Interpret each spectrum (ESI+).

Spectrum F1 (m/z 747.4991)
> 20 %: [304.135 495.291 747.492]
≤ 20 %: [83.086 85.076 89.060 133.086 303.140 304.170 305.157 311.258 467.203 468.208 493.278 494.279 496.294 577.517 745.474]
Low-mass fragments fit 89.060 C4H9O2+, 85.076 C4H9N2+. No confident formula. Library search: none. Elutes at 20.3 min.

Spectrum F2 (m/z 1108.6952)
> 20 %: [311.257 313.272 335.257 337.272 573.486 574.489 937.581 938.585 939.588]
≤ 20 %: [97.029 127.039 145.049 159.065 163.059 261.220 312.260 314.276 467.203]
Low-mass fragments fit 97.029 C5H5O2+. No confident formula. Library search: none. Elutes at 20.3 min.

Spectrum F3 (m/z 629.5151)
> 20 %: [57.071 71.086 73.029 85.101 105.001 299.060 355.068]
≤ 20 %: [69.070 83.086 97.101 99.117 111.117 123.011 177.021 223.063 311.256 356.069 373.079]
Low-mass fragments fit 111.117 C8H15+, 99.117 C7H15+, 97.101 C7H13+, 85.101 C6H13+, 83.086 C6H11+, 73.029 C3H5O2+, 71.086 C5H11+, 69.070 C5H9+, 57.071 C4H9+. No confident formula. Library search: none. Elutes at 20.3 min.

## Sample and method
Source: Nostoc punctiforme
MS platform: Q Exactive
Study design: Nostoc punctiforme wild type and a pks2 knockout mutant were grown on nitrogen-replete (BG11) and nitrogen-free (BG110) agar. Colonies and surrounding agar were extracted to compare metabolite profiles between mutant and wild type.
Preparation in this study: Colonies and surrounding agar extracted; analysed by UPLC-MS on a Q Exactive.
Strain: ATCC 29133 (PCC 73102)
Genotype: wild type
Extract: agar surrounding colonies
Dataset: Nostoc punctiforme ATCC 29133
